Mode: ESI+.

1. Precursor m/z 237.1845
• 93.070 (307) (C7H9+)
• 95.085 (153) (C7H11+)
• 105.070 (128) (C8H9+)
• 109.101 (309) (C8H13+)
• 121.101 (142) (C9H13+)
• 145.101 (160)
• 159.117 (253) (C12H15+ (loss of C3H10O2))
• 161.132 (390) (C12H17+ (loss of C3H8O2))
• 178.122 (999)
• 201.164 (138) (C15H21+ (loss of 2 H2O))
Annotation: Ion formula C15H25O2+; adduct and structure open. Confidence 1.00. tR 4.7 min.

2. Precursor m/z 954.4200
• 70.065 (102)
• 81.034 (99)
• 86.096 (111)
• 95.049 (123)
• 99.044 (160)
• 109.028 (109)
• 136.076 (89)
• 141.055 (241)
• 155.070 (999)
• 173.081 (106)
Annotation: Low-mass fragments fit 141.055 C7H9O3+, 136.076 C8H10NO+, 86.096 C5H12N+, 81.034 C5H5O+, 70.065 C4H8N+. tR 4.9 min.

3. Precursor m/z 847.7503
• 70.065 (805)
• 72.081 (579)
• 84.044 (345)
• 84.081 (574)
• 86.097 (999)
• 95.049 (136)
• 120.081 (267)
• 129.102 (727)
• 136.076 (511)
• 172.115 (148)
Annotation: Low-mass fragments fit 120.081 C8H10N+, 86.097 C5H12N+, 84.081 C5H10N+, 84.044 C4H6NO+, 72.081 C4H10N+, 70.065 C4H8N+. Commonly read as 120.081 (phenylalanine immonium), 86.097 (leucine or isoleucine immonium), 84.081 (lysine or pipecolate immonium), though other structures fit. tR 4.7 min.

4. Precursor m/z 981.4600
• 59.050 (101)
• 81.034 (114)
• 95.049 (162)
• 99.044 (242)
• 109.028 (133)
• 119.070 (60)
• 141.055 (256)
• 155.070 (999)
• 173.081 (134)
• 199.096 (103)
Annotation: Low-mass fragments fit 119.070 C5H11O3+, 81.034 C5H5O+, 59.050 C3H7O+. tR 4.9 min.

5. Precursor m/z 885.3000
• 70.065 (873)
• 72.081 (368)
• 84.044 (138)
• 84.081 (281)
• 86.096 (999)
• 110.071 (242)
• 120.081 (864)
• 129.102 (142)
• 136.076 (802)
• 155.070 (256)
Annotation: Low-mass fragments fit 120.081 C8H10N+, 86.096 C5H12N+, 84.081 C5H10N+, 84.044 C4H6NO+, 72.081 C4H10N+, 70.065 C4H8N+. Commonly read as 120.081 (phenylalanine immonium), 86.096 (leucine or isoleucine immonium), 84.081 (lysine or pipecolate immonium), though other structures fit. tR 4.7 min.

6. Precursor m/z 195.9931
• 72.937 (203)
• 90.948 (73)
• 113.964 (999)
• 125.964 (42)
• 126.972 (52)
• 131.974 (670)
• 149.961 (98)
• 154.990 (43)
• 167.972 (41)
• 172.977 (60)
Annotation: Likely inorganic or metal-containing ion. Confidence 0.80. tR 5.2 min.

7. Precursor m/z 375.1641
• 59.049 (999) (C3H7O+)
• 81.034 (563) (C5H5O+)
• 99.044 (200) (C5H7O2+)
• 109.028 (916) (C6H5O2+)
• 113.059 (281) (C6H9O2+)
• 135.116 (236) (C10H15+)
• 141.055 (512) (C7H9O3+)
• 181.123 (564) (C11H17O2+)
• 185.081 (502) (C9H13O4+)
• 375.167 (209) (C17H27O9+ (precursor))
Annotation: Ion formula probably C17H27O9+. Confidence 0.90. tR 5.1 min.

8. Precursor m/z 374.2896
• 67.055 (447) (C5H7+)
• 69.070 (450) (C5H9+)
• 81.070 (521) (C6H9+)
• 93.070 (507) (C7H9+)
• 95.085 (393) (C7H11+)
• 107.086 (348) (C8H11+)
• 119.086 (333) (C9H11+)
• 135.117 (890) (C10H15+)
• 181.122 (936) (C11H17O2+)
• 303.231 (999) (C20H31O2+ (loss of H9NO3))
Annotation: C20H40NO5+; most likely C20H36O5 as [M+NH4]+. No structure assigned. Confidence 0.88. tR 4.8 min.

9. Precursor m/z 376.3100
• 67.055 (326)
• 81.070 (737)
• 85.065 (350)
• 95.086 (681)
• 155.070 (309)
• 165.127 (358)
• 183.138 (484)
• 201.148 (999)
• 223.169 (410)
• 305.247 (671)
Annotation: Low-mass fragments fit 95.086 C7H11+, 85.065 C5H9O+, 81.070 C6H9+, 67.055 C5H7+. tR 5.0 min.

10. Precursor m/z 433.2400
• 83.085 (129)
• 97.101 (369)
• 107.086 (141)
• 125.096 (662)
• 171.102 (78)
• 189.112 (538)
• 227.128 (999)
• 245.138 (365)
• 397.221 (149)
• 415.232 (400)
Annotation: Probably not a sample metabolite as such: magnesium adduct ion, MgC18H39N3O5S+. Confidence 0.54. tR 4.6 min.

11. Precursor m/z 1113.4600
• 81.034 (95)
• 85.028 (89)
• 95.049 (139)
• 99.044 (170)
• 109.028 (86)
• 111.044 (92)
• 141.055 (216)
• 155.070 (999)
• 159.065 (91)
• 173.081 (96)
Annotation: Low-mass fragments fit 99.044 C5H7O2+, 85.028 C4H5O2+, 81.034 C5H5O+. tR 4.7 min.

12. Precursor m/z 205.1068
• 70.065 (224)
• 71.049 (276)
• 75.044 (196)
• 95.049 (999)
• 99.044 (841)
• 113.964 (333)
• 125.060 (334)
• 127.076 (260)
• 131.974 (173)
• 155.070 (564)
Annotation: Low-mass fragments fit 127.076 C7H11O2+, 75.044 C3H7O2+, 71.049 C4H7O+, 70.065 C4H8N+. Commonly read as 70.065 (proline immonium), though other structures fit. tR 4.6 min.

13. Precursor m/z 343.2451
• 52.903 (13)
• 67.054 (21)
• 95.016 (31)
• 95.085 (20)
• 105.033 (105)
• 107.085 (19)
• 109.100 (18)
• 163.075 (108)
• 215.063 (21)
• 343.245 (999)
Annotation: Candidate ion formulas, none certain: C19H35O5+ (74% of fragment height). Low-mass fragments fit 109.100 C8H13+, 107.085 C8H11+, 95.085 C7H11+, 67.054 C5H7+. tR 4.7 min.

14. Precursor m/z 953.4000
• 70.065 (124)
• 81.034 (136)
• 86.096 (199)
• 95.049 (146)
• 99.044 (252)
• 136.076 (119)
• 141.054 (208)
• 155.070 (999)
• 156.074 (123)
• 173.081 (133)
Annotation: Low-mass fragments fit 136.076 C8H10NO+, 86.096 C5H12N+, 81.034 C5H5O+, 70.065 C4H8N+. Commonly read as 86.096 (leucine or isoleucine immonium), though other structures fit. tR 4.8 min.

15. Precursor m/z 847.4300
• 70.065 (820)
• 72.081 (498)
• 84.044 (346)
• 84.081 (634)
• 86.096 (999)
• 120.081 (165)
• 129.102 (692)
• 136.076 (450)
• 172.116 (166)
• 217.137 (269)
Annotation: Low-mass fragments fit 120.081 C8H10N+, 86.096 C5H12N+, 84.081 C5H10N+, 84.044 C4H6NO+, 72.081 C4H10N+, 70.065 C4H8N+. Commonly read as 120.081 (phenylalanine immonium), 86.096 (leucine or isoleucine immonium), 84.081 (lysine or pipecolate immonium), though other structures fit. tR 4.6 min.

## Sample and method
Organism: Homo sapiens
Instrument: Q Exactive
Study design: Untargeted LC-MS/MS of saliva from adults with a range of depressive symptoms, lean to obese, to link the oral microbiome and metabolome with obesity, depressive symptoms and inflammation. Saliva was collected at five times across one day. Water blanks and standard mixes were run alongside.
Time: waking
Extract: 80% methanol
Material: saliva
Dataset: SEED - Saliva Dataset
Accession: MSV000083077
